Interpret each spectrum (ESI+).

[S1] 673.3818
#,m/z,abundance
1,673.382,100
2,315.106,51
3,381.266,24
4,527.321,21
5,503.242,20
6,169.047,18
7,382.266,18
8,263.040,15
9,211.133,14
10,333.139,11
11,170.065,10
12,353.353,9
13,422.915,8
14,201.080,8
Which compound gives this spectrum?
Best ion formula, uncertain: C32H58NaO13+. Elutes at 4.6 min.
Peak assignments: 169.047: C6H10NaO4+ | 333.139: C11H25O11+ | 381.266: C22H37O5+ | 503.242: C22H40NaO11+ | 673.382: C32H58NaO13+ precursor
Chance of each structure for C32H58O13 [M+Na]+: Rha-Rha-C10-C10, CCCCCCCC(CC(=O)O)OC(=O)CC(CCCCCCC)OC1OC(C)C(O)C(O)C1OC1OC(C)C(O)C(O)C1O, p=38% | CCCCCCCC(CC(=O)O)OC(=O)CC(CCCCCCC)OC1OC(C)C(O)C(OC2OC(C)C(O)C(O)C2O)C1O, p=4% | CCCCCC(C)C(CC(=O)O)OC(=O)CC(OC1OC(C)C(O)C(O)C1OC1OC(C)C(O)C(O)C1O)C(C)CCCCC, p=3% | other, p=55%

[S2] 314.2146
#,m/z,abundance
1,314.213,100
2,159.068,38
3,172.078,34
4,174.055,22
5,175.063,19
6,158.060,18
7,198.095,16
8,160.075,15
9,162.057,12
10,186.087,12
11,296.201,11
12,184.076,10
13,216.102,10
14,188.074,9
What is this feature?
Ion C20H28NO2+, likely [M+H]+ of C20H27NO2; structure open. Elutes at 4.7 min.
Peak assignments: 158.060: C10H8NO+ | 162.057: C9H8NO2+ | 172.078: C11H10NO+ | 174.055: C10H8NO2+ | 184.076: C12H10NO+ | 216.102: C13H14NO2+ loss of C7H14 | 296.201: C20H26NO+ loss of H2O | 314.213: C20H28NO2+ precursor
Chance of each structure for C20H27NO2 [M+H]+: 2-((Z)-undec-4'-enyl)-4-hydroxyquinoline N-oxide, CCCCCCC=CCCCc1cc(O)c2ccccc2[n+]1[O-], p=30% | other, p=70%

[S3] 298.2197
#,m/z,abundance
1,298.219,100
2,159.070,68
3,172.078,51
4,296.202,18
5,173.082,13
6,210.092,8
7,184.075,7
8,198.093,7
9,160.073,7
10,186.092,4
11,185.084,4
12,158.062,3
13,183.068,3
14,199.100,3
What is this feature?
Tentatively CCCCCCCCC=CCc1cc(=O)c2ccccc2[nH]1 or a related isomer (C20H27NO, [M+H]+). Likely class: Quinolines and derivatives. Elutes at 4.7 min.
Peak assignments: 158.062: C10H8NO+ | 172.078: C11H10NO+ | 184.075: C12H10NO+ | 186.092: C12H12NO+ | 198.093: C13H12NO+ | 298.219: C20H28NO+ precursor
Chance of each structure for C20H27NO [M+H]+: CCCCCCCCC=CCc1cc(=O)c2ccccc2[nH]1, p=52% | 2-[(E)-dec-1-enyl]-1-methylquinolin-4-one, CCCCCCCCC=Cc1cc(=O)c2ccccc2n1C, p=6% | 2-octyl-1-prop-1-enylquinolin-4-one, CC=Cn1c(CCCCCCCC)cc(=O)c2ccccc21, p=4% | other, p=38%

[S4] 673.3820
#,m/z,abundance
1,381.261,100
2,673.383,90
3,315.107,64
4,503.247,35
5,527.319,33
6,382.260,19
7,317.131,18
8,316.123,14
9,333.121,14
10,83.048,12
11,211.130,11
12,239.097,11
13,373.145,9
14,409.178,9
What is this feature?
Tentatively Rha-Rha-C10-C10, CCCCCCCC(CC(=O)O)OC(=O)CC(CCCCCCC)OC1OC(C)C(O)C(O)C1OC1OC(C)C(O)C(O)C1O or a related isomer (C32H58O13, [M+Na]+). Likely class: Fatty Acyls. A better scan would help confirm this. Elutes at 4.7 min.
Peak assignments: 211.130: C10H20NaO3+ | 373.145: C15H26NaO9+ | 409.178: C19H30NaO8+ | 527.319: C26H48NaO9+ | 673.383: C32H58NaO13+ precursor
Chance of each structure for C32H58O13 [M+Na]+: Rha-Rha-C10-C10, CCCCCCCC(CC(=O)O)OC(=O)CC(CCCCCCC)OC1OC(C)C(O)C(O)C1OC1OC(C)C(O)C(O)C1O, p=61% | CCCCCCCC(CC(=O)O)OC(=O)CC(CCCCCCC)OC1OC(C)C(O)C(OC2OC(C)C(O)C(O)C2O)C1O, p=5% | CCCCCCCC(CC(=O)O)OC(=O)CC(CCCCCCC)OC1(OC2OC(C)C(O)C(O)C2O)COC(C)C(O)C1O, p=5% | CCCCCC(C)C(CC(=O)O)OC(=O)CC(OC1OC(C)C(O)C(O)C1OC1OC(C)C(O)C(O)C1O)C(C)CCCCC, p=4% | other, p=25%

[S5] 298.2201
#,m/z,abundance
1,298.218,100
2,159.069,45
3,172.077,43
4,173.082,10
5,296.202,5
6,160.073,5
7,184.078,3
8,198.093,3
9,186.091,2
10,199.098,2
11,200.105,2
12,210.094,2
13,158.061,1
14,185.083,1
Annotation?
Tentatively CCCCCCCCC=CCc1cc(=O)c2ccccc2[nH]1 or a related isomer (C20H27NO, [M+H]+). Elutes at 4.8 min.
Peak assignments: 172.077: C11H10NO+ | 184.078: C12H10NO+ | 186.091: C12H12NO+ | 198.093: C13H12NO+ | 200.105: C13H14NO+ loss of C7H14 | 298.218: C20H28NO+ precursor
Chance of each structure for C20H27NO [M+H]+: CCCCCCCCC=CCc1cc(=O)c2ccccc2[nH]1, p=53% | 2-[(E)-dec-1-enyl]-1-methylquinolin-4-one, CCCCCCCCC=Cc1cc(=O)c2ccccc2n1C, p=6% | 2-octyl-1-prop-1-enylquinolin-4-one, CC=Cn1c(CCCCCCCC)cc(=O)c2ccccc21, p=4% | other, p=37%

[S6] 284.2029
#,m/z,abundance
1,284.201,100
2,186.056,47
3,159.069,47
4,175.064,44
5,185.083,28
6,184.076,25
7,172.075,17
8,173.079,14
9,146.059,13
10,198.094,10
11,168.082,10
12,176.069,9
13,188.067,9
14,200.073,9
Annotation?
Likely calcium adduct ion: CaC13H30N3O+. Elutes at 4.8 min.

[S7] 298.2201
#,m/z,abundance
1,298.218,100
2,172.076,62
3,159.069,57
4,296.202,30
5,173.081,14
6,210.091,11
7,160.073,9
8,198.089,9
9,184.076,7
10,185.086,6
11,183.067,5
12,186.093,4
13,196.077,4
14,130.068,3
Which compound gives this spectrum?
Tentatively CCCCCCCCC=CCc1cc(=O)c2ccccc2[nH]1 or a related isomer (C20H27NO, [M+H]+). Likely class: Quinolines and derivatives. Elutes at 4.8 min.
Peak assignments: 172.076: C11H10NO+ | 184.076: C12H10NO+ | 186.093: C12H12NO+ | 198.089: C13H12NO+ | 298.218: C20H28NO+ precursor
Chance of each structure for C20H27NO [M+H]+: CCCCCCCCC=CCc1cc(=O)c2ccccc2[nH]1, p=51% | 2-[(E)-dec-1-enyl]-1-methylquinolin-4-one, CCCCCCCCC=Cc1cc(=O)c2ccccc2n1C, p=6% | 2-octyl-1-prop-1-enylquinolin-4-one, CC=Cn1c(CCCCCCCC)cc(=O)c2ccccc21, p=4% | other, p=39%

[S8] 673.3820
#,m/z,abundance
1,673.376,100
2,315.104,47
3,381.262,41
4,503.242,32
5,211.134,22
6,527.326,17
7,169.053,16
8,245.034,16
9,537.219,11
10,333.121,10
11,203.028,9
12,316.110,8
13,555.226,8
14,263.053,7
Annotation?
Tentatively Rha-Rha-C10-C10, CCCCCCCC(CC(=O)O)OC(=O)CC(CCCCCCC)OC1OC(C)C(O)C(O)C1OC1OC(C)C(O)C(O)C1O or a related isomer (C32H58O13, [M+Na]+). A better scan would help confirm this. Elutes at 4.8 min.
Peak assignments: 211.134: C12H19O3+ | 333.121: C14H21O9+ | 503.242: C22H40NaO11+ | 527.326: C28H47O9+ | 673.376: C32H58NaO13+ precursor
Chance of each structure for C32H58O13 [M+Na]+: Rha-Rha-C10-C10, CCCCCCCC(CC(=O)O)OC(=O)CC(CCCCCCC)OC1OC(C)C(O)C(O)C1OC1OC(C)C(O)C(O)C1O, p=61% | CCCCCCCC(CC(=O)O)OC(=O)CC(CCCCCCC)OC1OC(C)C(O)C(OC2OC(C)C(O)C(O)C2O)C1O, p=5% | CCCCCCCC(CC(=O)O)OC(=O)CC(CCCCCCC)OC1(OC2OC(C)C(O)C(O)C2O)COC(C)C(O)C1O, p=5% | CCCCCC(C)C(CC(=O)O)OC(=O)CC(OC1OC(C)C(O)C(O)C1OC1OC(C)C(O)C(O)C1O)C(C)CCCCC, p=4% | other, p=25%

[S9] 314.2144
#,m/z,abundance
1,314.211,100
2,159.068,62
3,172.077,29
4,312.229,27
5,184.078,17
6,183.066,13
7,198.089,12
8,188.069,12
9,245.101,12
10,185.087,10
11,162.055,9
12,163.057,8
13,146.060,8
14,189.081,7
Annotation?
Ion C20H28NO2+, likely [M+H]+ of C20H27NO2; structure open. Elutes at 4.8 min.
Peak assignments: 146.060: C9H8NO+ | 162.055: C9H8NO2+ | 172.077: C11H10NO+ | 188.069: C11H10NO2+ | 314.211: C20H28NO2+ precursor

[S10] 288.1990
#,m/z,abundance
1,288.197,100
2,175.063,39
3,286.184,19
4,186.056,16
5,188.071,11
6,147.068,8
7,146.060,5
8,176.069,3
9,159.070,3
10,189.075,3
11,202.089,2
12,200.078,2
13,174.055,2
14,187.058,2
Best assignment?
Likely calcium adduct ion: CaC17H30N+. Elutes at 4.9 min.

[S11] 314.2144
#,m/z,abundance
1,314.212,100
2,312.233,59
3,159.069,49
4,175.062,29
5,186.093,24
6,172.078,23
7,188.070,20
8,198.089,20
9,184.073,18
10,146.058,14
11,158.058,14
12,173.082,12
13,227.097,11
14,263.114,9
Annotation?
Best ion formula, uncertain: C20H28NO2+. Elutes at 4.9 min.

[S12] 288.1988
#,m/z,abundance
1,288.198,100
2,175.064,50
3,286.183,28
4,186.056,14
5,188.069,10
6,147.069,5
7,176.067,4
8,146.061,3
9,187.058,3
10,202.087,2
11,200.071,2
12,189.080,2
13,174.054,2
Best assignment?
Likely calcium adduct ion: CaC17H30N+. Elutes at 4.9 min.

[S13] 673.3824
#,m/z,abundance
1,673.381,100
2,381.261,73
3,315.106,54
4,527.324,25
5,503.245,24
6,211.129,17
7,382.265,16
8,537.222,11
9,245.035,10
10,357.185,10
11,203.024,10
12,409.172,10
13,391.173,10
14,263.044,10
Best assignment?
Tentatively Rha-Rha-C10-C10, CCCCCCCC(CC(=O)O)OC(=O)CC(CCCCCCC)OC1OC(C)C(O)C(O)C1OC1OC(C)C(O)C(O)C1O or a related isomer (C32H58O13, [M+Na]+). Likely class: Fatty Acyls. Elutes at 4.9 min.
Peak assignments: 211.129: C10H20NaO3+ | 673.381: C32H58NaO13+ precursor
Chance of each structure for C32H58O13 [M+Na]+: Rha-Rha-C10-C10, CCCCCCCC(CC(=O)O)OC(=O)CC(CCCCCCC)OC1OC(C)C(O)C(O)C1OC1OC(C)C(O)C(O)C1O, p=62% | CCCCCCCC(CC(=O)O)OC(=O)CC(CCCCCCC)OC1OC(C)C(O)C(OC2OC(C)C(O)C(O)C2O)C1O, p=6% | CCCCCCCC(CC(=O)O)OC(=O)CC(CCCCCCC)OC1(OC2OC(C)C(O)C(O)C2O)COC(C)C(O)C1O, p=5% | CCCCCC(C)C(CC(=O)O)OC(=O)CC(OC1OC(C)C(O)C(O)C1OC1OC(C)C(O)C(O)C1O)C(C)CCCCC, p=4% | other, p=23%

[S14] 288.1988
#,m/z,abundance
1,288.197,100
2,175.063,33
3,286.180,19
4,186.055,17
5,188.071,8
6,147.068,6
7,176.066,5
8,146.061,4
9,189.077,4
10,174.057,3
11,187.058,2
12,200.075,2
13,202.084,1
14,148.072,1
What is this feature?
Likely calcium adduct ion: CaC17H30N+. Elutes at 4.9 min.

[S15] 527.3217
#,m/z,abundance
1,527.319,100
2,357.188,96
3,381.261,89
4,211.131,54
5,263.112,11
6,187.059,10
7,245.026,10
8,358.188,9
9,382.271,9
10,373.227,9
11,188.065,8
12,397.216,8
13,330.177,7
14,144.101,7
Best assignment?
Likely Rha-C10-C10, CCCCCCCC(CC(=O)O)OC(=O)CC(CCCCCCC)OC1OC(C)C(O)C(O)C1O or a close isomer (C26H48O9, [M+Na]+). Likely class: Fatty Acyls. Elutes at 5.0 min.
Peak assignments: 381.261: C20H38NaO5+ | 397.216: C19H34NaO7+ | 527.319: C26H48NaO9+ precursor
Chance of each structure for C26H48O9 [M+Na]+: Rha-C10-C10, CCCCCCCC(CC(=O)O)OC(=O)CC(CCCCCCC)OC1OC(C)C(O)C(O)C1O, p=75% | other, p=25%

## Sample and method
Sample origin: Pseudomonas aeruginosa
MS platform: microTOF LC
Preparation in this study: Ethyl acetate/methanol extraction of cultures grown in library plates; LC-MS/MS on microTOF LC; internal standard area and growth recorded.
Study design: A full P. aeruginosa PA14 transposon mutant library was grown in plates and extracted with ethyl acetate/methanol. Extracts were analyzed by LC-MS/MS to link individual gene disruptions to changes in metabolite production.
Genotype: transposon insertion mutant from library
Strain: PA14
Extract: ethyl acetate/methanol
Dataset: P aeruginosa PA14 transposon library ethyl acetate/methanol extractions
Keywords: proteomics
Repository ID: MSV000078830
